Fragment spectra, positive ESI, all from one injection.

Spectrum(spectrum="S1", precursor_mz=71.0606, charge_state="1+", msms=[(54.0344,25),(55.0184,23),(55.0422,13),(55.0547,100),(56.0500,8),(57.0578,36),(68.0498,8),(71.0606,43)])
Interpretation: Likely formula C3H6N2 ([M+H]+, ion C3H7N2+). Elutes at 352 s.

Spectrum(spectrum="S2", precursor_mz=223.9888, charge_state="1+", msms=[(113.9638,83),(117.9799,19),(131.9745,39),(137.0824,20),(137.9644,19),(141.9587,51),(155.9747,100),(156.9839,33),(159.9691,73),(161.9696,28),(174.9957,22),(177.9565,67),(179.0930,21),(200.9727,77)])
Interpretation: Likely inorganic or metal-containing ion. Elutes at 341 s.

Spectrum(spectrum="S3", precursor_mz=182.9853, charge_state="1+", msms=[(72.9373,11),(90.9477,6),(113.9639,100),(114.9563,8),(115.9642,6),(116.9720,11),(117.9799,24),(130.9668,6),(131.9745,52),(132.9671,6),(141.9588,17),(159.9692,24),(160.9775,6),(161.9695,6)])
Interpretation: Likely inorganic or metal-containing ion. Elutes at 352 s.

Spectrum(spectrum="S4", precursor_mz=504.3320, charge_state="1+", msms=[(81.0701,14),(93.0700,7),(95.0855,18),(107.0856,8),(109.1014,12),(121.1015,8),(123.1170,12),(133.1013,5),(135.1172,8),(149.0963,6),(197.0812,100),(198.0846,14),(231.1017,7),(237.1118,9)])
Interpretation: Likely formula C29H42O6 ([M+NH4]+, ion C29H46NO6+). Elutes at 340 s.
Assigned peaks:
  m/z 81.0701 C6H9+
  m/z 93.0700 C7H9+
  m/z 95.0855 C7H11+
  m/z 107.0856 C8H11+
  m/z 109.1014 C8H13+
  m/z 121.1015 C9H13+
  m/z 123.1170 C9H15+
  m/z 133.1013 C10H13+
  m/z 135.1172 C10H15+
  m/z 149.0963 C10H13O+
  m/z 197.0812 C10H13O4+
  m/z 231.1017 C14H15O3+
  m/z 237.1118 C13H17O4+

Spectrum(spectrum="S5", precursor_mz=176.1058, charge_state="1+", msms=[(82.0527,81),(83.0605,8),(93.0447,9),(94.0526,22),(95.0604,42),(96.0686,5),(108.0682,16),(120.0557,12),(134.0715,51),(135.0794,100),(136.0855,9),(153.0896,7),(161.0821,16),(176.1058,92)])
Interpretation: Ion formula probably C11H14NO+. The call may need more than this one scan. Elutes at 347 s.

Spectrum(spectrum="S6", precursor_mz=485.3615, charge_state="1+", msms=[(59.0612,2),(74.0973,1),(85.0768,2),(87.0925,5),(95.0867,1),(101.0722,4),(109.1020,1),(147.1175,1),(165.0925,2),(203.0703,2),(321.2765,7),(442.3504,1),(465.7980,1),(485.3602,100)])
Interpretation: Ion formula probably C31H49O4+. This scan alone may not settle the call. Elutes at 353 s.

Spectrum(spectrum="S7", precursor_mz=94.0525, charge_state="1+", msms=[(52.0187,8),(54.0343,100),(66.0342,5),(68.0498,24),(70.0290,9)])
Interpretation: Fragments with one fitting formula: 54.0343 C3H4N+, 52.0187 C3H2N+. No confident formula. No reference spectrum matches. Elutes at 357 s.

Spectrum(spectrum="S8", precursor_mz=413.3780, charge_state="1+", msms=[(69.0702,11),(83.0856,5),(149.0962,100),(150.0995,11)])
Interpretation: Likely formula C29H48O ([M+H]+, ion C29H49O+). Elutes at 350 s.
Assigned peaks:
  m/z 69.0702 C5H9+
  m/z 83.0856 C6H11+
  m/z 149.0962 C10H13O+
Possible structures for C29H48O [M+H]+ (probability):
  CC(C)=CCCC(C)CCCC(C)CCCC1(C)CCc2c(C)cc(C)c(C)c2O1 (in silico), p=0.10
  not listed, p=0.90

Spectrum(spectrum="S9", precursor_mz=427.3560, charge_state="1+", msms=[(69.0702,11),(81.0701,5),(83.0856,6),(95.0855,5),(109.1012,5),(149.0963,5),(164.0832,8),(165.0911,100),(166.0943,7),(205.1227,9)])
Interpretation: Likely formula C29H46O2 ([M+H]+, ion C29H47O2+). Class: Prenol lipids. Elutes at 356 s.
Assigned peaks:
  m/z 69.0702 C5H9+
  m/z 81.0701 C6H9+
  m/z 83.0856 C6H11+
  m/z 95.0855 C7H11+
  m/z 109.1012 C8H13+
  m/z 149.0963 C10H13O+
  m/z 165.0911 C10H13O2+
  m/z 205.1227 C13H17O2+
Possible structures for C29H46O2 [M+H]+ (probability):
  CC(C)=CCCC(C)=CCCC(C)CCCC1(C)CCc2c(C)c(O)c(C)c(C)c2O1, p=0.49
  not listed, p=0.51

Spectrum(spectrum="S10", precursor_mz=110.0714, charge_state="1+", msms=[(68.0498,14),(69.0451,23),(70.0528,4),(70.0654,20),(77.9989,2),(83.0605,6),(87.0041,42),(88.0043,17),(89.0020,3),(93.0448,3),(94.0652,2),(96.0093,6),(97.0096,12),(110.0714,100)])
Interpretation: The ion is C5H8N3+. This scan alone may not settle the call. Elutes at 348 s.

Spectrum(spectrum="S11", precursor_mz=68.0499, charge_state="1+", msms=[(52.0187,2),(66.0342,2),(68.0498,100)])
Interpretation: Likely formula C4H5N ([M+H]+, ion C4H6N+). Elutes at 347 s.

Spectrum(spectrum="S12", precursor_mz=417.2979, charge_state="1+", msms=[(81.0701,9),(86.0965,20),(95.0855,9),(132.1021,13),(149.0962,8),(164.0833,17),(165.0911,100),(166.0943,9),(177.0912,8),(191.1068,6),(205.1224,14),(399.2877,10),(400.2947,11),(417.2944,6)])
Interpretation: Losses from the precursor: H2O to 399.2877. Fragments with one fitting formula: 95.0855 C7H11+, 86.0965 C5H12N+, 81.0701 C6H9+. Ranked ion formulas (unconfirmed): C21H41N2O6+ (score 0.47, explains 100%). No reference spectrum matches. Elutes at 340 s.

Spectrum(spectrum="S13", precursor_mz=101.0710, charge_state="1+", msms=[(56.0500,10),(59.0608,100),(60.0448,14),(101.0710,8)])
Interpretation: Likely formula C4H8N2O ([M+H]+, ion C4H9N2O+). Elutes at 343 s.
Assigned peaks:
  m/z 56.0500 C3H6N+ (CH3NO lost)
  m/z 59.0608 C2H7N2+ (C2H2O lost)
  m/z 60.0448 C2H6NO+ (C2H3N lost)
  m/z 101.0710 precursor

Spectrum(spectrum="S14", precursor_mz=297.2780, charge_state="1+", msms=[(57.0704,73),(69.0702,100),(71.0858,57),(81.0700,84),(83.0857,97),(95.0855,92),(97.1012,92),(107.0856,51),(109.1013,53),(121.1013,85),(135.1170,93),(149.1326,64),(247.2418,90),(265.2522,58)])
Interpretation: A weak lead: FA 18:1 methyl ester, C19H36O2, [M+H]+. Elutes at 345 s.
Assigned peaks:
  m/z 57.0704 C4H9+
  m/z 69.0702 C5H9+
  m/z 71.0858 C5H11+
  m/z 81.0700 C6H9+
  m/z 83.0857 C6H11+
  m/z 95.0855 C7H11+
  m/z 97.1012 C7H13+
  m/z 107.0856 C8H11+ (C11H26O2 lost)
  m/z 109.1013 C8H13+ (C11H24O2 lost)
  m/z 121.1013 C9H13+ (C10H24O2 lost)
  m/z 135.1170 C10H15+ (C9H22O2 lost)
  m/z 149.1326 C11H17+ (C8H20O2 lost)
  m/z 247.2418 C18H31+ (CH6O2 lost)
  m/z 265.2522 C18H33O+ (CH4O lost)

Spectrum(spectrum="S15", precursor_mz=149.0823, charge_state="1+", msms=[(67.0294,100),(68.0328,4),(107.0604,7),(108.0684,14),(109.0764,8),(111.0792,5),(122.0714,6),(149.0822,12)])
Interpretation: Likely formula C7H8N4 ([M+H]+, ion C7H9N4+). Elutes at 353 s.
Assigned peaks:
  m/z 67.0294 C3H3N2+ (C4H6N2 lost)
  m/z 107.0604 C6H7N2+ (CH2N2 lost)
  m/z 108.0684 C6H8N2+•
  m/z 109.0764 C6H9N2+ (CN2 lost)
  m/z 122.0714 C6H8N3+ (HCN lost)
  m/z 149.0822 precursor
Possible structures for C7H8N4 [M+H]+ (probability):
  (2,6-dimethylpyrimidin-4-yl)cyanamide, Cc1cc(NC#N)nc(C)n1, p=0.22
  (4,6-Dimethylpyrimidin-2-yl)cyanamide, Cc1cc(C)nc(NC#N)n1, p=0.14
  5,7-dimethyl-[1,2,4]triazolo[1,5-a]pyrimidine, Cc1cc(C)n2ncnc2n1, p=0.10
  not listed, p=0.54

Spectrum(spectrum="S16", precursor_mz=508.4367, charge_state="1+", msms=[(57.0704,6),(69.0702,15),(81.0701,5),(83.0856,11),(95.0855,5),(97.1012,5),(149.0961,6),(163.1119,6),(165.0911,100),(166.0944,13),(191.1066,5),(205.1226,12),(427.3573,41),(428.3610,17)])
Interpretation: Likely formula C31H54O4 ([M+NH4]+, ion C31H58NO4+). Elutes at 347 s.
Assigned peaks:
  m/z 57.0704 C4H9+
  m/z 69.0702 C5H9+
  m/z 81.0701 C6H9+
  m/z 83.0856 C6H11+
  m/z 95.0855 C7H11+
  m/z 97.1012 C7H13+
  m/z 149.0961 C10H13O+
  m/z 163.1119 C11H15O+
  m/z 165.0911 C10H13O2+
  m/z 191.1066 C12H15O2+
  m/z 205.1226 C13H17O2+
  m/z 427.3573 C29H47O2+ (C2H11NO2 lost)

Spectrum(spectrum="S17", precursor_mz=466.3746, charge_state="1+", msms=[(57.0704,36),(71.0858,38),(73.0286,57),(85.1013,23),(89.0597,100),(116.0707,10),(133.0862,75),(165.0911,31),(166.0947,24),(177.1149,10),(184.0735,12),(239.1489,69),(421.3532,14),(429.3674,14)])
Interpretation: Likely formula C24H48O7 ([M+NH4]+, ion C24H52NO7+). Elutes at 346 s.
Assigned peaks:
  m/z 57.0704 C4H9+
  m/z 71.0858 C5H11+
  m/z 73.0286 C3H5O2+
  m/z 85.1013 C6H13+
  m/z 165.0911 C10H13O2+
  m/z 184.0735 C9H12O4+•
  m/z 239.1489 C10H23O6+
  m/z 421.3532 C23H49O6+ (CH3NO lost)
Possible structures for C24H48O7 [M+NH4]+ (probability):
  CCCCCCCCCCCCCC(=O)OCCOCCOCCOCCOCCO, p=0.07
  CCCCCCCCCCCCCOCCOCCOCCOCCOCCOC=O (in silico), p=0.07
  CCCCCCCCCCCCOCCOCCOCCOCCOCCOC(C)=O, p=0.04
  not listed, p=0.82

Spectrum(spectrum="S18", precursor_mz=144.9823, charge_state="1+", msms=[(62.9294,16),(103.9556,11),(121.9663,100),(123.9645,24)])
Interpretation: Likely inorganic or metal-containing ion. Elutes at 354 s.

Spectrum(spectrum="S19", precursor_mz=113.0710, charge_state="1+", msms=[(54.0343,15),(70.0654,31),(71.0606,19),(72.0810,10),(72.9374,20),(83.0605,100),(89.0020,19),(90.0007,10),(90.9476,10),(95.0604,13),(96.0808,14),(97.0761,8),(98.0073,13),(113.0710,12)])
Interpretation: Likely formula C5H8N2O ([M+H]+, ion C5H9N2O+). Elutes at 340 s.
Assigned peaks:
  m/z 54.0343 C3H4N+ (C2H5NO lost)
  m/z 70.0654 C4H8N+ (HNCO lost)
  m/z 71.0606 C3H7N2+ (C2H2O lost)
  m/z 83.0605 C4H7N2+ (CH2O lost)
  m/z 95.0604 C5H7N2+ (H2O lost)
  m/z 113.0710 precursor

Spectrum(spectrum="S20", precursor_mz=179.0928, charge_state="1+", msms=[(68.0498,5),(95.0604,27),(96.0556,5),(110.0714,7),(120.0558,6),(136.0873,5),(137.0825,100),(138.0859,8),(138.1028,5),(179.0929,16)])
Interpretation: Likely formula C8H10N4O ([M+H]+, ion C8H11N4O+). Elutes at 352 s.
Assigned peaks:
  m/z 68.0498 C4H6N+ (C4H5N3O lost)
  m/z 95.0604 C5H7N2+ (C3H4N2O lost)
  m/z 96.0556 C4H6N3+ (C4H5NO lost)
  m/z 110.0714 C5H8N3+ (C3H3NO lost)
  m/z 120.0558 C6H6N3+ (C2H5NO lost)
  m/z 136.0873 C7H10N3+ (HNCO lost)
  m/z 137.0825 C6H9N4+ (C2H2O lost)
  m/z 179.0929 precursor

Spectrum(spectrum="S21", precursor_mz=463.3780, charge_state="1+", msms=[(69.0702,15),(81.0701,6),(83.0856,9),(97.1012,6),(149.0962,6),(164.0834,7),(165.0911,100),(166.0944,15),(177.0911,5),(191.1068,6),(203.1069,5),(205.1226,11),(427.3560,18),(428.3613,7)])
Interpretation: Tentatively Cc1c(C)c2c(c(C)c1O)CCC(C)(CCCC(C)CCCC(C)(O)CCCC(C)(C)O)O2 or a related isomer (C29H50O4, [M+H]+). Elutes at 346 s.
Assigned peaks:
  m/z 69.0702 C5H9+
  m/z 81.0701 C6H9+
  m/z 83.0856 C6H11+
  m/z 97.1012 C7H13+
  m/z 149.0962 C10H13O+
  m/z 165.0911 C10H13O2+
  m/z 177.0911 C11H13O2+
  m/z 191.1068 C12H15O2+
  m/z 203.1069 C13H15O2+
  m/z 205.1226 C13H17O2+
  m/z 427.3560 C29H47O2+ (2 H2O lost)
Possible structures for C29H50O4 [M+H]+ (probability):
  Cc1c(C)c2c(c(C)c1O)CCC(C)(CCCC(C)CCCC(C)(O)CCCC(C)(C)O)O2, p=0.15
  Cc1c(C)c2c(c(C)c1O)CCC(C)(CCCC(C)CC(O)CC(C)CCCC(C)(C)O)O2, p=0.05
  not listed, p=0.80

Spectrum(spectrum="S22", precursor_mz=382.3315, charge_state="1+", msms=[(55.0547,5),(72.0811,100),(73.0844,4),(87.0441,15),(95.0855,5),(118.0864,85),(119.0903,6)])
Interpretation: A weak lead: FA 18:1 amide of valine, C23H43NO3, [M+H]+. Elutes at 346 s.
Assigned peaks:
  m/z 55.0547 C4H7+
  m/z 72.0811 C4H10N+
  m/z 87.0441 C4H7O2+
  m/z 95.0855 C7H11+
  m/z 118.0864 C5H12NO2+

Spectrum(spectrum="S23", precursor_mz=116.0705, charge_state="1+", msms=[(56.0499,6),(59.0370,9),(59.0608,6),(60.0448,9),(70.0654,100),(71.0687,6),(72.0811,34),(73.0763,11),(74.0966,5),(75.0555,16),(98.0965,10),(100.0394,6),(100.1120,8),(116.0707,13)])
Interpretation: [M+H]+ of C5H9NO2, probably Proline, O=C(O)C1CCCN1. Elutes at 355 s.
Assigned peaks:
  m/z 56.0499 C3H6N+ (C2H4O2 lost)
  m/z 60.0448 C2H6NO+ (C3H4O lost)
  m/z 70.0654 C4H8N+ pyrrolinium (proline/pyrrolidine immonium)
  m/z 72.0811 C4H10N+ (CO2 lost)
  m/z 100.0394 C4H6NO2+ (CH4 lost)
  m/z 116.0707 precursor
Possible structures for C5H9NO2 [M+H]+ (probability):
  Proline, O=C(O)C1CCCN1, p=0.71
  2-(prop-1-enylamino)acetic acid, CC=CNCC(=O)O, p=0.05
  not listed, p=0.24

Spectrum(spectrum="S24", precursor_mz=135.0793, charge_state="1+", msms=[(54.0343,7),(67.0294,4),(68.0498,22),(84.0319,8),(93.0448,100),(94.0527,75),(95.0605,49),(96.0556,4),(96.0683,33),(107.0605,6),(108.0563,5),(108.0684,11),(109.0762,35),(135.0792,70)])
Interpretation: Losses from the precursor: HCN to 108.0684. Fragments with one fitting formula: 107.0605 C6H7N2+, 95.0605 C5H7N2+, 93.0448 C5H5N2+, 68.0498 C4H6N+. No confident formula. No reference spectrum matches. Elutes at 348 s.

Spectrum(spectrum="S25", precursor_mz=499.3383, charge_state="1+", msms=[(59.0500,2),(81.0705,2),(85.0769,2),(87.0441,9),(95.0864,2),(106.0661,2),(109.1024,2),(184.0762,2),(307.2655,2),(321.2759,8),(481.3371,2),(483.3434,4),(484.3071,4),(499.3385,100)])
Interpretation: Fragments with one fitting formula: 106.0661 C7H8N+, 95.0864 C7H11+, 87.0441 C4H7O2+, 85.0769 C4H9N2+, 81.0705 C6H9+, 59.0500 C3H7O+. No confident formula. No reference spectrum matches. Elutes at 343 s.

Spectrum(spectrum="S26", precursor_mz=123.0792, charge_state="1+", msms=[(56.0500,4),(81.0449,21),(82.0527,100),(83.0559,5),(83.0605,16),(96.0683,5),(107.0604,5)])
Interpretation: Fragments with one fitting formula: 83.0605 C4H7N2+, 81.0449 C4H5N2+. No confident formula. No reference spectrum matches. Elutes at 347 s.

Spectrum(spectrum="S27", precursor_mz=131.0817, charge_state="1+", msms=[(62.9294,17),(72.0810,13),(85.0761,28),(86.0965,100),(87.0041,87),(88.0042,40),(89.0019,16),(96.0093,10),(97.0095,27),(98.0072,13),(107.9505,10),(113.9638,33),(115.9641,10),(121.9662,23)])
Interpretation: Ion formula probably C5H11N2O2+. This scan alone may not settle the call. Some main peaks are unassigned, so the spectrum may be mixed. Elutes at 350 s.

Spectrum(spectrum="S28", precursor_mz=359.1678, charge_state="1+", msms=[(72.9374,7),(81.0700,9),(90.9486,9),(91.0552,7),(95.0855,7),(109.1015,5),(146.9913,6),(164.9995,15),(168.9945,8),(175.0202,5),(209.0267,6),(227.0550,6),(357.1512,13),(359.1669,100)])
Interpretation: Likely iron adduct ion: FeC17H34NOCl+. This scan alone may not settle the call. Elutes at 342 s.

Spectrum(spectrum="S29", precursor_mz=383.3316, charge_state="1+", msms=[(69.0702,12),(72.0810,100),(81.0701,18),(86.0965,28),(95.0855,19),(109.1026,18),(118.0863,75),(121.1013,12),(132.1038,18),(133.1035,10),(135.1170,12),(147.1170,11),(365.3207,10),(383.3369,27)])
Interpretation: Losses from the precursor: H2O to 365.3207. Fragments with one fitting formula: 147.1170 C11H15+, 135.1170 C10H15+, 121.1013 C9H13+, 118.0863 C5H12NO2+, 95.0855 C7H11+, 86.0965 C5H12N+, 81.0701 C6H9+, 72.0810 C4H10N+, 69.0702 C5H9+. No confident formula. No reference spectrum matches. Elutes at 344 s.

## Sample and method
Species: Mus musculus
Mass spectrometer: Q-Exactive
Study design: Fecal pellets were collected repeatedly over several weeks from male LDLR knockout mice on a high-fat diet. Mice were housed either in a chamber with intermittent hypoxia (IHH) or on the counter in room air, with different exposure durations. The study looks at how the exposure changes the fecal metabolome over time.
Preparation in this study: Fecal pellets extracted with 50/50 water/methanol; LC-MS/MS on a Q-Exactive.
Setting: In chamber
Medium: high-fat diet
Treatment: intermittent hypoxia (IHH)
Extract: 50/50 water/methanol
Cage: 10
Material: feces
Genotype: LDLR knockout
Time: collection 4
Dose: 4 weeks
Latitude and longitude as deposited: 32.84 N, 117.26 W
Dataset: Mouse Fecal Metabolites
Repository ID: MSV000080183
